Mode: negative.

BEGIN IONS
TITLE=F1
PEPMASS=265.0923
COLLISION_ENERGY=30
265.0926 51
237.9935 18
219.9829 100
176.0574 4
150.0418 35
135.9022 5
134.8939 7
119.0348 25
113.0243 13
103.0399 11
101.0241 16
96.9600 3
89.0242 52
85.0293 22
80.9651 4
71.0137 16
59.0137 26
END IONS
Ion C10H17O8-, likely [M-H]- of C10H18O8; structure open. Retention time: 68 s.
Peaks:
265.0926 precursor
119.0348 C4H7O4-
113.0243 C5H5O3-
103.0399 C4H7O3-
101.0241 C4H5O3-
89.0242 C3H5O3-
85.0293 C4H5O2-
71.0137 C3H3O2-
59.0137 C2H3O2-

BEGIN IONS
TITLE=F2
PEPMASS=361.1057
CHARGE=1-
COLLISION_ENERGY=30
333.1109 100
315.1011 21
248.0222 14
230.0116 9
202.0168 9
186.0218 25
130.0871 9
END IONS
Neutral losses: CO to 333.1109, CH2O2 to 315.1011. No confident formula. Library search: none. Retention time: 69 s.

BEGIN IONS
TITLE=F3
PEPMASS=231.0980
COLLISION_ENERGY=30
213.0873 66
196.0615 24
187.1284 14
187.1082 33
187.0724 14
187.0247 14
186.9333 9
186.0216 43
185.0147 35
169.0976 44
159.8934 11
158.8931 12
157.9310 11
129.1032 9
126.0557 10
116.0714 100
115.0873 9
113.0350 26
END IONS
[M-H]- of C9H16N2O5; a weak lead is Aspartyl-Valine, CC(C)C(NC(=O)C(N)CC(=O)O)C(=O)O or something close to it. Likely class: Carboxylic acids and derivatives. Retention time: 69 s.
Peaks:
213.0873 C9H13N2O4- (H2O lost)
196.0615 C9H10NO4- (H2O + NH3 lost)
187.1082 C8H15N2O3- (CO2 lost)
187.0724 C7H11N2O4- (C2H4O lost)
169.0976 C8H13N2O2- (CH2O3 lost)
129.1032 C6H13N2O-
126.0557 C6H8NO2-
116.0714 C5H10NO2-
115.0873 C5H11N2O-
113.0350 C4H5N2O2-
Structure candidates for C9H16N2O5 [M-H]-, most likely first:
Aspartyl-Valine, CC(C)C(NC(=O)C(N)CC(=O)O)C(=O)O (0.19)
none of these (0.81)

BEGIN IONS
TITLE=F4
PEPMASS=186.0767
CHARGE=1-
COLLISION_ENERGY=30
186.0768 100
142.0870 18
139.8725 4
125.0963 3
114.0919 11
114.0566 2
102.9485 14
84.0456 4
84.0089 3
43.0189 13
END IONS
Ion C8H12NO4-, likely [M-H]- of C8H13NO4; structure open. Retention time: 70 s.
Peaks:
186.0768 precursor
142.0870 C7H12NO2- (CO2 lost)
114.0919 C6H12NO- (C2O3 lost)
114.0566 C5H8NO2- (C3H4O2 lost)
84.0456 C4H6NO-
84.0089 C3H2NO2-
43.0189 C2H3O-

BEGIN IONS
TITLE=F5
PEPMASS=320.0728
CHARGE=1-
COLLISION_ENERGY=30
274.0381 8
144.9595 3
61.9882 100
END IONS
Ranked ion formulas (unconfirmed): C10H14N3O9- (57% of fragment height); C16H12F2NO4- (57% of fragment height). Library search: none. Retention time: 71 s.

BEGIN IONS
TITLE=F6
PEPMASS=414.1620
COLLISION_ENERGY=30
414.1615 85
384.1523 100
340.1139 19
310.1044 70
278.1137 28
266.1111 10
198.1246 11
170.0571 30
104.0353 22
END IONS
Neutral losses: CH2O to 384.1523. No confident formula. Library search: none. Retention time: 73 s.

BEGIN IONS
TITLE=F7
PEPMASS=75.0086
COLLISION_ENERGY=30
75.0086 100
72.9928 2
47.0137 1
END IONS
Composition C2H3O3-; not identified further. This scan alone may not settle the call. Retention time: 75 s.

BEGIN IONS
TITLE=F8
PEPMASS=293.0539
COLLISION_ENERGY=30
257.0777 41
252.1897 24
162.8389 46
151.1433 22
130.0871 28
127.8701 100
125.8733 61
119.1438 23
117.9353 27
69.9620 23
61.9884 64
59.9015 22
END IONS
Composition C10H14ClN2O6-; not identified further. This scan alone may not settle the call. Some main peaks are unassigned, so the spectrum may be mixed. Retention time: 77 s.

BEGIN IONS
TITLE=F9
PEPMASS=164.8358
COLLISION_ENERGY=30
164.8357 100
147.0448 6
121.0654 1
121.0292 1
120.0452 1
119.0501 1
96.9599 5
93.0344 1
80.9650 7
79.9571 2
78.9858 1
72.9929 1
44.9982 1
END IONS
No confident formula. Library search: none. Retention time: 77 s.

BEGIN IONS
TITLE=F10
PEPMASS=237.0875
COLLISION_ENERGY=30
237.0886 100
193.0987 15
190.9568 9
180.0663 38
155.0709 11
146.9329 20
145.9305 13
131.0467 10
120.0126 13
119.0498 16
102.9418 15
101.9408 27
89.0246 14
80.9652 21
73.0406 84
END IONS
Likely Gly-Tyr, NCC(=O)NC(Cc1ccc(O)cc1)C(=O)O or a close isomer (C11H14N2O4, [M-H]-). Likely class: Carboxylic acids and derivatives. Retention time: 78 s.
Peaks:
237.0886 precursor
193.0987 C10H13N2O2- (CO2 lost)
180.0663 C9H10NO3- (C2H3NO lost)
155.0709 C8H11O3- (C3H2N2O lost)
131.0467 C4H7N2O3-
119.0498 C8H7O-
89.0246 C3H5O3-
73.0406 C2H5N2O-
Structure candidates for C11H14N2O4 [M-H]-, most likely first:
Gly-Tyr, NCC(=O)NC(Cc1ccc(O)cc1)C(=O)O (0.72)
none of these (0.28)

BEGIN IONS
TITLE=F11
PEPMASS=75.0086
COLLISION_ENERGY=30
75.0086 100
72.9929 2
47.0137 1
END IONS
Composition C2H3O3-; not identified further. This scan alone may not settle the call. Retention time: 80 s.

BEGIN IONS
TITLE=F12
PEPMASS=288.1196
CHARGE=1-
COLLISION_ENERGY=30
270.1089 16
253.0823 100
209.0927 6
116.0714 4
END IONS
[M-H]- of C11H19N3O6; a weak lead is Asp-Gly-Val, CC(C)C(NC(=O)CNC(=O)C(N)CC(=O)O)C(=O)O or something close to it. Likely class: Polypeptides. Retention time: 81 s.
Peaks:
270.1089 C11H16N3O5- (H2O lost)
253.0823 C11H13N2O5- (H2O + NH3 lost)
209.0927 C10H13N2O3- (CH5NO3 lost)
116.0714 C5H10NO2-
Structure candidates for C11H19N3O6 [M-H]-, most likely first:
Asp-Gly-Val, CC(C)C(NC(=O)CNC(=O)C(N)CC(=O)O)C(=O)O (0.68)
none of these (0.32)

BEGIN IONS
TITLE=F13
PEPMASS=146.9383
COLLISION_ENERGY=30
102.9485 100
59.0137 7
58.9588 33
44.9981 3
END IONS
Reads as iron adduct ion (FeC2H3O4-). Retention time: 85 s.

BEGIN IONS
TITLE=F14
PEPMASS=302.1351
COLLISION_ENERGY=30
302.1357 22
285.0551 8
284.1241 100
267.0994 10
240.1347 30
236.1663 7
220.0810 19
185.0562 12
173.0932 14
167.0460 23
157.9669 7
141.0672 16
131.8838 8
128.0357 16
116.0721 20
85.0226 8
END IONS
[M-H]- of C12H21N3O6; a weak lead is Glu-Gly-Val, CC(C)C(NC(=O)CNC(=O)C(N)CCC(=O)O)C(=O)O or something close to it. Retention time: 85 s.
Peaks:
302.1357 precursor
284.1241 C12H18N3O5- (H2O lost)
240.1347 C11H18N3O3- (CH2O3 lost)
185.0562 C7H9N2O4-
173.0932 C7H13N2O3-
167.0460 C7H7N2O3-
141.0672 C6H9N2O2-
128.0357 C5H6NO3-
116.0721 C5H10NO2-
Structure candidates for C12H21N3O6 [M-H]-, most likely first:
Glu-Gly-Val, CC(C)C(NC(=O)CNC(=O)C(N)CCC(=O)O)C(=O)O (0.34)
none of these (0.66)

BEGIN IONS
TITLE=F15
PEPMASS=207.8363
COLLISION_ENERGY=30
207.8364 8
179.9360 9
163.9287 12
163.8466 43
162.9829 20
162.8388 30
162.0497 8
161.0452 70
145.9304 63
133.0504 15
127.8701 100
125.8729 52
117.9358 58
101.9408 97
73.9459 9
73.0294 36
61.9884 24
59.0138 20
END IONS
Likely inorganic or metal-containing ion. The spectrum may be mixed. Retention time: 87 s.

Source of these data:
Source: Mus musculus
Acquired on: Thermo Orbitrap Exploris 120
Material: ileal contents
Treatment: sodium fluoride (gavage)
Extract: 80% methanol-water
Dose: 24 mg/kg
Time: 8 weeks
Strain: C57BL/6J
Project: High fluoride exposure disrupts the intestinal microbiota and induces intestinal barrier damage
